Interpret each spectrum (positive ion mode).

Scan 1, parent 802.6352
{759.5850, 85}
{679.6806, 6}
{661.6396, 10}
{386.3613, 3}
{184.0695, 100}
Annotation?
Best ion formula, uncertain: C45H89NO8P+. Observed at 1362 s.

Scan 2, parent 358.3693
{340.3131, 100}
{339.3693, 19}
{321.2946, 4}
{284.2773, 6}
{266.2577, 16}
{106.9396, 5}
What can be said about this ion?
Best ion formula, uncertain: C22H48NO2+. Observed at 1365 s.

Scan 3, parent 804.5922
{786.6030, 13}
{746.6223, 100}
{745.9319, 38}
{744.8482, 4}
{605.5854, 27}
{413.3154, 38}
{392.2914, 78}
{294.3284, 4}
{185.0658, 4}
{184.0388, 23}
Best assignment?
Best ion formula, uncertain: C47H83NO7P+. This scan alone may not settle the call. Observed at 1352 s.

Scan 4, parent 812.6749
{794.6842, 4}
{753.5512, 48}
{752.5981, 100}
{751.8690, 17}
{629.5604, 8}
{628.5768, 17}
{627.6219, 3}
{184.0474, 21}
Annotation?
Best ion formula, uncertain: C47H92N2O6P+. The selected precursor is its M+1 isotope peak. Observed at 1345 s.

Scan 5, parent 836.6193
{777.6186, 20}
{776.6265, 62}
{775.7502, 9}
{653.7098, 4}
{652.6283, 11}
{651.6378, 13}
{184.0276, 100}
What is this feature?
Best ion formula, uncertain: C48H87NO8P+. This scan alone may not settle the call. Observed at 1265 s.

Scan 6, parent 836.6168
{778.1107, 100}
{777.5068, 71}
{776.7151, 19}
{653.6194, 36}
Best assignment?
Best ion formula, uncertain: C46H88NNaO8P+. This scan alone may not settle the call. Some main peaks are unassigned, so the spectrum may be mixed. Observed at 1342 s.

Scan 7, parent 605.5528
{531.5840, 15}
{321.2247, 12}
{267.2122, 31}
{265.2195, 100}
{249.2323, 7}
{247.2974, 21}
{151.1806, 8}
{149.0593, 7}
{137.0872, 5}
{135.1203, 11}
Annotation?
Best ion formula, uncertain: C39H73O4+. Some main peaks are unassigned, so the spectrum may be mixed. Observed at 1359 s.

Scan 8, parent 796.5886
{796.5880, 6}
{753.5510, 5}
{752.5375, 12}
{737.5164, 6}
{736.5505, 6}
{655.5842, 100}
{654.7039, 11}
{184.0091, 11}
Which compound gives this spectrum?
Best ion formula, uncertain: C45H83NO8P+. Observed at 1363 s.
Peak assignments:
  796.5880: C45H83NO8P+ (precursor)
  752.5375: C43H77O8P+•
  737.5164: C42H74O8P+ (loss of C3H9N)

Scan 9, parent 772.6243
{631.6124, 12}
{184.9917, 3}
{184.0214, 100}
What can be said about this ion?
Best ion formula, uncertain: C44H87NO7P+. This scan alone may not settle the call. Some main peaks are unassigned, so the spectrum may be mixed. Observed at 1321 s.

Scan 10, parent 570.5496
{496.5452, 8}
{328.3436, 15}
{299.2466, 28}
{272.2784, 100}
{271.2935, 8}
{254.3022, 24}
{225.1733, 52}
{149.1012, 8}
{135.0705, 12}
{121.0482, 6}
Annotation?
Best ion formula, uncertain: C35H72NO4+. This scan alone may not settle the call. Some main peaks are unassigned, so the spectrum may be mixed. Observed at 1371 s.

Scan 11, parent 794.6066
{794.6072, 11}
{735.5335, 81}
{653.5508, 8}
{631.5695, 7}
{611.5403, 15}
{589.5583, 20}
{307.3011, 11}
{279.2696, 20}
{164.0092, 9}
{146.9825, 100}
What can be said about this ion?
Tentatively the lipid PC O-36:2 (C44H86NO7P, [M+Na]+). Observed at 1372 s.
Peak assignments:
  794.6072: C44H86NNaO7P+ (precursor)
  735.5335: C41H77NaO7P+ (loss of C3H9N)
  631.5695: C41H75O4+
  611.5403: C39H72NaO3+
  589.5583: C39H73O3+
  307.3011: C21H39O+
  279.2696: C19H35O+
  164.0092: C2H8NNaO4P+
  146.9825: C2H5NaO4P+

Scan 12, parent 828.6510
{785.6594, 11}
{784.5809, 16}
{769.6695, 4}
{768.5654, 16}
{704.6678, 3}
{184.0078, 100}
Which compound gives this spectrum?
Best ion formula, uncertain: C47H91NO8P+. This scan alone may not settle the call. Observed at 1374 s.

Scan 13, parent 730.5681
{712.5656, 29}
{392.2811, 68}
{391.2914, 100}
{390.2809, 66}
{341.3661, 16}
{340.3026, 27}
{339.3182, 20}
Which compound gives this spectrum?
Best ion formula, uncertain: C41H79NO7P+. The selected precursor is its M+2 isotope peak. Observed at 1321 s.

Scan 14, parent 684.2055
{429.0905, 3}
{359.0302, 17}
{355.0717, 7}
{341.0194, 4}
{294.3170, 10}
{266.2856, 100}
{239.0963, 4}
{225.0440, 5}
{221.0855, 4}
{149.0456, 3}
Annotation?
Reads as siloxane background ion. Observed at 1319 s.

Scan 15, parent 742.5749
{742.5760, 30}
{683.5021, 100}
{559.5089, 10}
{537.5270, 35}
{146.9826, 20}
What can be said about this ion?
C40H82NNaO7P+; most likely C40H82NO7P as [M+Na]+. No structure assigned. Class: Glycerophospholipids. Observed at 1297 s.
Peak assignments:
  742.5760: C40H82NNaO7P+ (precursor)
  683.5021: C37H73NaO7P+ (loss of C3H9N)
  559.5089: C35H68NaO3+
  537.5270: C35H69O3+
  146.9826: C2H5NaO4P+

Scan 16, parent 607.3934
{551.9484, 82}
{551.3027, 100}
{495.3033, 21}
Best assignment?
Best ion formula, uncertain: C38H56O4P+. This scan alone may not settle the call. Some main peaks are unassigned, so the spectrum may be mixed. Observed at 1285 s.

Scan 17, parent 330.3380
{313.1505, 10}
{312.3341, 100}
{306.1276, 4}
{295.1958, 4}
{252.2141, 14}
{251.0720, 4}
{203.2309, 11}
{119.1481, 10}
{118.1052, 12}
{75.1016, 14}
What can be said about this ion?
Best ion formula, uncertain: C20H44NO2+. Some main peaks are unassigned, so the spectrum may be mixed. Observed at 1364 s.

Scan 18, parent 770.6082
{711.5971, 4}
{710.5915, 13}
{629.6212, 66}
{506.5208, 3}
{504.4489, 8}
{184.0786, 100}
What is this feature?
Ion formula C44H85NO7P+; adduct and structure open. Some main peaks are unassigned, so the spectrum may be mixed. Observed at 1295 s.

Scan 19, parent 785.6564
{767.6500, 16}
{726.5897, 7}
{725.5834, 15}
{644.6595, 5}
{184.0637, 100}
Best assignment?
Probably SM 40:2;O2, C45H89N2O6P, as [M+H]+. Observed at 1347 s.
Peak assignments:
  184.0637: C11H8N2O+•

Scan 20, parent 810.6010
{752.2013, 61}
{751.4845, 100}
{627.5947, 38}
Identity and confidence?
Ion formula C44H86NNaO8P+; adduct and structure open. This scan alone may not settle the call. Some main peaks are unassigned, so the spectrum may be mixed. Observed at 1330 s.

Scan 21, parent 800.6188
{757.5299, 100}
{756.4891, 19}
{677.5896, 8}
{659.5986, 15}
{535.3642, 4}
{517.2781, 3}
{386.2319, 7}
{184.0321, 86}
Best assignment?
Best ion formula, uncertain: C45H87NO8P+. This scan alone may not settle the call. Some main peaks are unassigned, so the spectrum may be mixed. Observed at 1307 s.

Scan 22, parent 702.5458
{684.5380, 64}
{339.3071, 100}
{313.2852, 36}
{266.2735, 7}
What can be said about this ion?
Ion formula C39H77NO7P+; adduct and structure open. Class: Glycerophospholipids. This scan alone may not settle the call. Observed at 1311 s.
Peak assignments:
  684.5380: C39H75NO6P+ (loss of H2O)
  339.3071: C25H39+

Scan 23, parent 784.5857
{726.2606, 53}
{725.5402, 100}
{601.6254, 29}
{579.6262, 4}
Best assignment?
Best ion formula, uncertain: C42H84NNaO8P+. This scan alone may not settle the call. Observed at 1328 s.

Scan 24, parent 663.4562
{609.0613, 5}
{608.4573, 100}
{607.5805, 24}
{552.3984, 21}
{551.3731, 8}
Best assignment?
Ion formula C42H64O4P+; adduct and structure open. This scan alone may not settle the call. Some main peaks are unassigned, so the spectrum may be mixed. Observed at 1290 s.

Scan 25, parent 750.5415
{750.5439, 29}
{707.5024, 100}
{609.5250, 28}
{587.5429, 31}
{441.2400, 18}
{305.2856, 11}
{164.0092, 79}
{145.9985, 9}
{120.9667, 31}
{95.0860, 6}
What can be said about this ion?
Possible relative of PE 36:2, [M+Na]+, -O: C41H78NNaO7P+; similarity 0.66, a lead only. Fragments with one fitting formula: 95.0860 C7H11+. Observed at 1326 s.

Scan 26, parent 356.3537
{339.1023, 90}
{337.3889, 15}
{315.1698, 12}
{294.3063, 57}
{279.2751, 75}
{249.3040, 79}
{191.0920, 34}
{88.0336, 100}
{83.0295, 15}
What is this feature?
Ion formula C22H46NO2+; adduct and structure open. Some main peaks are unassigned, so the spectrum may be mixed. Observed at 1360 s.

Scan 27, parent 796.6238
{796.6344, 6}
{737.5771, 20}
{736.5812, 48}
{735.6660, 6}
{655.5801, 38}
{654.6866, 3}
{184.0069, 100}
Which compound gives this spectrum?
Best ion formula, uncertain: C46H87NO7P+. This scan alone may not settle the call. Observed at 1316 s.
Peak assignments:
  796.6344: C46H87NO7P+ (precursor)
  737.5771: C43H80NO6P+•
  736.5812: C44H81O6P+•
  655.5801: C40H80O4P+

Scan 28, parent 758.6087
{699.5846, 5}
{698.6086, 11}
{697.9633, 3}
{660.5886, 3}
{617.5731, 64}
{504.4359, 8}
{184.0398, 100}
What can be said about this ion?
Best ion formula, uncertain: C43H85NO7P+. Observed at 1323 s.
Peak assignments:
  184.0398: C11H6NO2+

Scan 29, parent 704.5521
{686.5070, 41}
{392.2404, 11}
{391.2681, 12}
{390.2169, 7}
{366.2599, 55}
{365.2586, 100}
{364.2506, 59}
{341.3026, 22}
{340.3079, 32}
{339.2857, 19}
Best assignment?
Best ion formula, uncertain: C39H77NO7P+. The selected precursor is its M+2 isotope peak. Observed at 1314 s.

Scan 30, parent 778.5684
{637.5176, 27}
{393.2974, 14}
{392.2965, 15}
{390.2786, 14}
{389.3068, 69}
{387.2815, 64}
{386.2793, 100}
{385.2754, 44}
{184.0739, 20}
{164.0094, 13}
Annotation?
Best ion formula, uncertain: C45H79NO7P+. The selected precursor is its M+2 isotope peak. Observed at 1300 s.

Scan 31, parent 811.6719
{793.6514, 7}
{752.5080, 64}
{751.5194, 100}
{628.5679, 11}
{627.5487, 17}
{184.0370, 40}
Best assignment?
Best ion formula, uncertain: C47H92N2O6P+. This scan alone may not settle the call. Some main peaks are unassigned, so the spectrum may be mixed. Observed at 1348 s.

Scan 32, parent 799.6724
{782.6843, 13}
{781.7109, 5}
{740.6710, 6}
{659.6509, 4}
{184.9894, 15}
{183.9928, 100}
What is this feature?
C46H92N2O6P+; most likely C46H91N2O6P as [M+H]+. No structure assigned. This scan alone may not settle the call. Observed at 1373 s.
Peak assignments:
  740.6710: C45H91NO4P+ (loss of CHNO2)
  183.9928: C7H5O4P+•

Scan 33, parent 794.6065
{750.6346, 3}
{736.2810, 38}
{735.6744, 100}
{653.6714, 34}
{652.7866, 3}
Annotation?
Ion formula C44H86NNaO7P+; adduct and structure open. This scan alone may not settle the call. Some main peaks are unassigned, so the spectrum may be mixed. Observed at 1313 s.

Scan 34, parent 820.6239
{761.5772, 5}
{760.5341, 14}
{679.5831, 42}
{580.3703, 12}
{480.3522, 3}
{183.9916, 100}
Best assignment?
Best ion formula, uncertain: C48H87NO7P+. This scan alone may not settle the call. Observed at 1287 s.

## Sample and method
Source: Homo sapiens
Mass spectrometer: LTQ Orbitrap Velos
Preparation in this study: Bligh-Dyer chloroform/methanol/water extraction with internal standards; reverse-phase CSH C18 LC-MS/MS on Velos Orbitrap, positive mode, 34 min gradient.
Sample metadata: time: 48 h; material: cells; strain: HEK293T; treatment: viral protein orf7b plasmid
Data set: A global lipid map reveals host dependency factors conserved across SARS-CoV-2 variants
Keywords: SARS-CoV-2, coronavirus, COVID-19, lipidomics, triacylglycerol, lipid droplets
